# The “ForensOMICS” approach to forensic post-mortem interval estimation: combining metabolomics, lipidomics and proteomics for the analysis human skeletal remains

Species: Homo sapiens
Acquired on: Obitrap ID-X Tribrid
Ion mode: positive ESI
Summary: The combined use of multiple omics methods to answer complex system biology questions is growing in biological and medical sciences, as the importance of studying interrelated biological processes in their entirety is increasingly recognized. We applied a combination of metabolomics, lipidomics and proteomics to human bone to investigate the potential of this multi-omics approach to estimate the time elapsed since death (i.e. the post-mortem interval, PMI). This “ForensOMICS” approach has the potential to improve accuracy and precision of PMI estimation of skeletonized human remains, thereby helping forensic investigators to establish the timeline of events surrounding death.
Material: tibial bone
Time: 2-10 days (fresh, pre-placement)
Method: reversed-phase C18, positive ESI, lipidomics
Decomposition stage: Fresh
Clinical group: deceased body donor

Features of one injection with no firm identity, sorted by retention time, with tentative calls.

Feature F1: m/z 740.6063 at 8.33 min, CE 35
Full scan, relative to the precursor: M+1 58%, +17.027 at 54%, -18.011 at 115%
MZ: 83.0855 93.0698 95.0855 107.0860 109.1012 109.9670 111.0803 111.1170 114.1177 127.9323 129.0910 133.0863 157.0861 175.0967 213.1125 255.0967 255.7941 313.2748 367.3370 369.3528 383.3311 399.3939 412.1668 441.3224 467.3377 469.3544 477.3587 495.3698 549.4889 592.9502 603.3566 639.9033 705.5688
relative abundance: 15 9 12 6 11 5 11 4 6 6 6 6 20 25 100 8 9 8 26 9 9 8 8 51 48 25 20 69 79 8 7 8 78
annotation: [C6H11+] [C7H9+] [C7H11+] [C8H11+] [C8H13+] - [C7H11O+] [C8H15+] - - [C7H13O2+] - [C8H13O3+] [C8H15O4+] [C11H17O4+] - - [C19H37O3+] [C27H43+] [C27H45+] [C27H43O+] - - [C25H45O6+] [C27H47O6+] [C27H49O6+] - [C29H51O6+] [C35H65O4+] - - - [C43H77O7+]
Result: Best ion formula, uncertain: C43H82NO8+.

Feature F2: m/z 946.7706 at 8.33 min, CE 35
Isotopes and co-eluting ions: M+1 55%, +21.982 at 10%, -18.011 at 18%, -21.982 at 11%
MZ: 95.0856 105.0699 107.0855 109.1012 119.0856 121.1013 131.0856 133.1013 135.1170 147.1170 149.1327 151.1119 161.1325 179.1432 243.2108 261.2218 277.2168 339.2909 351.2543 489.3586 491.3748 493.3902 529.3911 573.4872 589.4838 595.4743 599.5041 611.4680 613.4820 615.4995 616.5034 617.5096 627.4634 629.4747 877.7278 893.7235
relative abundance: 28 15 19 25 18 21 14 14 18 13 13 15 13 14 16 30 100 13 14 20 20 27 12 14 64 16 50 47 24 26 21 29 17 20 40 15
annotation: [C7H11+] [C8H9+] [C8H11+] [C8H13+] [C9H11+] [C9H13+] [C10H11+] - [C10H15+] [C11H15+] [C11H17+] [C10H15O+] [C12H17+] [C12H19O+] [C18H27+] [C18H29O+] [C18H29O2+] [C21H39O3+] [C21H35O4+] [C30H49O5+] [C30H51O5+] [C30H53O5+] [C33H53O5+] [C37H65O4+] [C37H65O5+] - [C39H67O4+] - [C39H65O5+] [C39H67O5+] - - - - - [C57H97O7+]
Result: Best ion formula, uncertain: C57H104NO9+.

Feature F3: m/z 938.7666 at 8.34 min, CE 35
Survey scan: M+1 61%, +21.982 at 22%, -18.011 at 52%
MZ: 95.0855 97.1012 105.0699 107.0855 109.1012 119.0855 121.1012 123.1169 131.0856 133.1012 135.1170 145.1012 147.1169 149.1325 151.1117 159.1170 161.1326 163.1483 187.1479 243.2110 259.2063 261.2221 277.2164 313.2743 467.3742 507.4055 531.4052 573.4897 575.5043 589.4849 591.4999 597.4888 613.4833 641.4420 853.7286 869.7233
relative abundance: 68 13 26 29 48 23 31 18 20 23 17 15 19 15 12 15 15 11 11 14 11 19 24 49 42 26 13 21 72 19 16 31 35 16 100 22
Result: Low-mass fragments fit 163.1483 C12H19+, 161.1326 C12H17+, 159.1170 C12H15+, 151.1117 C10H15O+, 149.1325 C11H17+, 147.1169 C11H15+, 145.1012 C11H13+, 135.1170 C10H15+, 131.0856 C10H11+, 123.1169 C9H15+, 121.1012 C9H13+, 119.0855 C9H11+, 109.1012 C8H13+, 107.0855 C8H11+, 105.0699 C8H9+, 97.1012 C7H13+, 95.0855 C7H11+. Formula: undetermined. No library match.

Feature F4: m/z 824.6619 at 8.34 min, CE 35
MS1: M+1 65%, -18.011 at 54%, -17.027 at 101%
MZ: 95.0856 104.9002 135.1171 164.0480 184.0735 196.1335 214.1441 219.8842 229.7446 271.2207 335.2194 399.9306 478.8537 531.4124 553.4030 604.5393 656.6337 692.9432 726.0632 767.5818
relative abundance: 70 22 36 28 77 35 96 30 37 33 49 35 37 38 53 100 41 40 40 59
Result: Low-mass fragments fit 135.1171 C10H15+, 95.0856 C7H11+. Formula: undetermined. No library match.

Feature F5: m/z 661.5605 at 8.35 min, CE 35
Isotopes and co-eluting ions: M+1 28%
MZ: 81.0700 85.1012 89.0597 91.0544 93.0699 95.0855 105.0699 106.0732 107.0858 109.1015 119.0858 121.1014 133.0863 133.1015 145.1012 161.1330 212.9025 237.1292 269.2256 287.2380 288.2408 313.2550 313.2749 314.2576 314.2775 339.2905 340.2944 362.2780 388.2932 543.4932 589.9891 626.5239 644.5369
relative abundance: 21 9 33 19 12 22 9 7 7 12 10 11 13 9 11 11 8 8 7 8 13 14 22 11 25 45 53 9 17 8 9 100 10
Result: Ion formula C41H74NO5+; adduct and structure open. Likely class: Glycerolipids. What was isolated is the M+1 isotope of that ion. Confidence 0.97.

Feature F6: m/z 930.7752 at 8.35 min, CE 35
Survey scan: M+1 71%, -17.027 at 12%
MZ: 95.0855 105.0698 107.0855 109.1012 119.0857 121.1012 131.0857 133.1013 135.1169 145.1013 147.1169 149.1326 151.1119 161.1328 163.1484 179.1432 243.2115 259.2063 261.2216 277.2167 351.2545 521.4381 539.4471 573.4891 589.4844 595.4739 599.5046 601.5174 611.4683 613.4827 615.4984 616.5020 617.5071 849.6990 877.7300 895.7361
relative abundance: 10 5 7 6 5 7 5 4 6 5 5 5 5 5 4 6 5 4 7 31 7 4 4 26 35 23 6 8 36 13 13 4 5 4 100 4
annotation: [C7H11+] [C8H9+] [C8H11+] [C8H13+] [C9H11+] [C9H13+] [C10H11+] - [C10H15+] [C11H13+] [C11H15+] [C11H17+] [C10H15O+] [C12H17+] [C12H19+] [C12H19O+] [C18H27+] - [C18H29O+] [C18H29O2+] [C21H35O4+] - [C36H59O3+] [C37H65O4+] [C37H65O5+] - [C39H67O4+] [C39H69O4+] - [C39H65O5+] [C39H67O5+] - - - [C57H97O6+] [C57H99O7+]
Result: Best ion formula, uncertain: C57H104NO8+.

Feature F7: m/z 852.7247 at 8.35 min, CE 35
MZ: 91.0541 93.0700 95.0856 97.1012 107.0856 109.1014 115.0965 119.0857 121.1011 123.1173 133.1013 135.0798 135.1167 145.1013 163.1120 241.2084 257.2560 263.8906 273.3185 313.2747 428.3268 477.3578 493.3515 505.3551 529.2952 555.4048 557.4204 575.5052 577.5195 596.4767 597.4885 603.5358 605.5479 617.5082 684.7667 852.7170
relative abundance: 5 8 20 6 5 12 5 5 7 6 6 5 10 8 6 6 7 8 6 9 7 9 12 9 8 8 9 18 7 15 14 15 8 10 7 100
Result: Low-mass fragments fit 163.1120 C11H15O+, 145.1013 C11H13+, 135.1167 C10H15+, 123.1173 C9H15+, 121.1011 C9H13+, 119.0857 C9H11+, 109.1014 C8H13+, 107.0856 C8H11+, 97.1012 C7H13+, 95.0856 C7H11+, 93.0700 C7H9+, 91.0541 C7H7+. Commonly read as 91.0541 (benzyl or tropylium), though other structures fit. Formula: undetermined. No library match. The spectrum may be mixed.

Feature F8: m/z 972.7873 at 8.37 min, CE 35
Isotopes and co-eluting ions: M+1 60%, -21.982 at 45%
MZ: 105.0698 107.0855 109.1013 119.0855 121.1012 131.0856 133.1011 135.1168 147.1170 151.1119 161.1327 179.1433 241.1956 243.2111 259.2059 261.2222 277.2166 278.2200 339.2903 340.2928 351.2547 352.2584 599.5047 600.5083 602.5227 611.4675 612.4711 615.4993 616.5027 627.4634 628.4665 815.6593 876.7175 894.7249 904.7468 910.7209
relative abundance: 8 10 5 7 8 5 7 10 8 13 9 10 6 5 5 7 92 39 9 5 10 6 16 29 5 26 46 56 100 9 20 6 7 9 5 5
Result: Low-mass fragments fit 161.1327 C12H17+, 151.1119 C10H15O+, 147.1170 C11H15+, 135.1168 C10H15+, 131.0856 C10H11+, 121.1012 C9H13+, 119.0855 C9H11+, 107.0855 C8H11+, 105.0698 C8H9+. Formula: undetermined. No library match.

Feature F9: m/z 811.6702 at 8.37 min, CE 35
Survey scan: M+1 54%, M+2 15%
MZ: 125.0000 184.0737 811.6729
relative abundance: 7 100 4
annotation: [C2H6O4P+] [C5H15NO4P+] [C47H92N2O6P+ precursor]
Result: Ion C47H92N2O6P+, likely [M+H]+ of C47H91N2O6P; structure open. Likely class: Sphingolipids. Confidence 0.89.

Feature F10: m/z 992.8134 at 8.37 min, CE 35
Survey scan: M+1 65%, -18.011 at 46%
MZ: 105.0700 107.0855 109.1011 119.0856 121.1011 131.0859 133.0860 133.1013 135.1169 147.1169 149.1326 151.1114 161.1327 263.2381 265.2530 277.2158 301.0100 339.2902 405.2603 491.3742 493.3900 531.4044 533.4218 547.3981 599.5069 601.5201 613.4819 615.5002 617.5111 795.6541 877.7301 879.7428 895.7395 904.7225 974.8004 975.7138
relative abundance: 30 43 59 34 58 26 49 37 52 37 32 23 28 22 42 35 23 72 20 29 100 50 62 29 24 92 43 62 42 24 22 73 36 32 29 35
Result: Neutral losses: H2O to 974.8004. Low-mass fragments fit 161.1327 C12H17+, 149.1326 C11H17+, 147.1169 C11H15+, 135.1169 C10H15+, 131.0859 C10H11+, 121.1011 C9H13+, 119.0856 C9H11+, 109.1011 C8H13+, 107.0855 C8H11+, 105.0700 C8H9+. Formula: undetermined. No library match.

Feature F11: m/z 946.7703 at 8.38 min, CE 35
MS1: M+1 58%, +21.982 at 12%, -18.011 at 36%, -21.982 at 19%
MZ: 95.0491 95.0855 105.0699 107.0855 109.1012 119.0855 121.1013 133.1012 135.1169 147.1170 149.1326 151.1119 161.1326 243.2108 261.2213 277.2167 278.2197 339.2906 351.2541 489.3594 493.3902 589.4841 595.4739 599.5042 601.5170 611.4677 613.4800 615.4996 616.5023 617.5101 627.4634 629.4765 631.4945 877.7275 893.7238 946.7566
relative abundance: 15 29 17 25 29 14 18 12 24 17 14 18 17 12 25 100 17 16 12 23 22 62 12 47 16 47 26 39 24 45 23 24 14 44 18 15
annotation: [C6H7O+] [C7H11+] [C8H9+] [C8H11+] [C8H13+] [C9H11+] [C9H13+] - [C10H15+] [C11H15+] [C11H17+] [C10H15O+] [C12H17+] [C18H27+] [C18H29O+] [C18H29O2+] - [C21H39O3+] [C21H35O4+] [C30H49O5+] [C30H53O5+] [C37H65O5+] - [C39H67O4+] [C39H69O4+] - - [C39H67O5+] - - - [C39H65O6+] [C39H67O6+] - [C57H97O7+] -
Result: Best ion formula, uncertain: C57H104NO9+.

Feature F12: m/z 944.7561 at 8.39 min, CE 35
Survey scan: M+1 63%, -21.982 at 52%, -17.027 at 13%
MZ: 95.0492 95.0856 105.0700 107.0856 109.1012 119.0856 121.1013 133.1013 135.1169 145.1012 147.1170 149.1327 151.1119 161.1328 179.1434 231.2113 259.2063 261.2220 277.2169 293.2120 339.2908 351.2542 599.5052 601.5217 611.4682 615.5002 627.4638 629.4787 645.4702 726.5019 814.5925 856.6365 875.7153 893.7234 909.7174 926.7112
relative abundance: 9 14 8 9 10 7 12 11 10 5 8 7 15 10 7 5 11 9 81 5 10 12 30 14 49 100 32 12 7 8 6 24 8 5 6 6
annotation: [C6H7O+] [C7H11+] [C8H9+] [C8H11+] [C8H13+] [C9H11+] [C9H13+] - [C10H15+] [C11H13+] [C11H15+] [C11H17+] [C10H15O+] [C12H17+] [C12H19O+] [C17H27+] [C18H27O+] [C18H29O+] [C18H29O2+] [C18H29O3+] [C21H39O3+] [C21H35O4+] [C39H67O4+] [C39H69O4+] [C39H63O5+] [C39H67O5+] [C39H63O6+] [C39H65O6+] - - - - - - [C57H97O8+] -
Result: Best ion formula, uncertain: C57H102NO9+.

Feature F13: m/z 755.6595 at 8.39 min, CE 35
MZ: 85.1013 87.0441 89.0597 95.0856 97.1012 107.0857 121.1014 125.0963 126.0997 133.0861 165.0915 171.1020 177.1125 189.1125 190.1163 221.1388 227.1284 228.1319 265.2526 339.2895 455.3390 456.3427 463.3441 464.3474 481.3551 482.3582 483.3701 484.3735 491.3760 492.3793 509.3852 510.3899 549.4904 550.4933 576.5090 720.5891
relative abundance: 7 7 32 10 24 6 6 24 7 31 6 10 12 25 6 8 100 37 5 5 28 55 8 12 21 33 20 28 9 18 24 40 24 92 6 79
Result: Low-mass fragments fit 171.1020 C9H15O3+, 165.0915 C10H13O2+, 125.0963 C8H13O+, 121.1014 C9H13+, 107.0857 C8H11+, 97.1012 C7H13+, 95.0856 C7H11+, 89.0597 C4H9O2+, 87.0441 C4H7O2+, 85.1013 C6H13+. Commonly read as 89.0597 (polyethylene glycol unit), though other structures fit. Formula: undetermined. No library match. The spectrum may be mixed.

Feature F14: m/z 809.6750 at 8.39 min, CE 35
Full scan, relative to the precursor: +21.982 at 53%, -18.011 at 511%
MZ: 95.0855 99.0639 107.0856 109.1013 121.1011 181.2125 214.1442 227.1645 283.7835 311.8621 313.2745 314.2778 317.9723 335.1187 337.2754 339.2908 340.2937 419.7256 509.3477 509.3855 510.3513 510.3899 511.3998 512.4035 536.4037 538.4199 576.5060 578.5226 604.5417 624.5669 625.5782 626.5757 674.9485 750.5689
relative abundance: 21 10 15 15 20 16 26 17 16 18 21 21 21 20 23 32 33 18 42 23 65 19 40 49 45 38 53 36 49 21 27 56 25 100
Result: Low-mass fragments fit 121.1011 C9H13+, 109.1013 C8H13+, 107.0856 C8H11+, 95.0855 C7H11+. Formula: undetermined. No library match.

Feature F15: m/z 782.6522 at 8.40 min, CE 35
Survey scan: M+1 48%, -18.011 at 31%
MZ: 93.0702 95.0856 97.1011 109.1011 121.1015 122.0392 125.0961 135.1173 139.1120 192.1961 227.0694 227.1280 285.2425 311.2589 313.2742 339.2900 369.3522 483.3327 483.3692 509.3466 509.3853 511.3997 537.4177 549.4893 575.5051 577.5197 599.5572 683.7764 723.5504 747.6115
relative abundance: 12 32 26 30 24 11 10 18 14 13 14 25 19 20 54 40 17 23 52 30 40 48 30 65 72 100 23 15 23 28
annotation: [C7H9+] [C7H11+] [C7H13+] [C8H13+] [C9H13+] - [C8H13O+] [C10H15+] [C9H15O+] - - [C12H19O4+] [C17H33O3+] [C19H35O3+] [C19H37O3+] [C21H39O3+] [C27H45+] [C27H47O7+] [C28H51O6+] - [C30H53O6+] [C30H55O6+] - [C35H65O4+] [C37H67O4+] [C37H69O4+] - - - [C46H83O7+]
Result: Best ion formula, uncertain: C46H88NO8+.

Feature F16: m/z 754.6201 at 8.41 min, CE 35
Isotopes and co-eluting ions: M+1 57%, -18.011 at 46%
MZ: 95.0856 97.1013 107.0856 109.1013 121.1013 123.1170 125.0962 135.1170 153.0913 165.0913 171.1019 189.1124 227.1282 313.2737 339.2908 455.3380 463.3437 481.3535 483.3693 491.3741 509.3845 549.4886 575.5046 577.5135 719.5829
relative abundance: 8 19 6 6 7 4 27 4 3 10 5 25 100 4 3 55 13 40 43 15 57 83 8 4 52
annotation: [C7H11+] [C7H13+] [C8H11+] [C8H13+] [C9H13+] - [C8H13O+] [C10H15+] - [C10H13O2+] [C9H15O3+] [C9H17O4+] [C12H19O4+] [C19H37O3+] - [C26H47O6+] - [C28H49O6+] [C28H51O6+] - [C30H53O6+] [C35H65O4+] [C37H67O4+] - [C44H79O7+]
Result: Best ion formula, uncertain: C44H84NO8+.
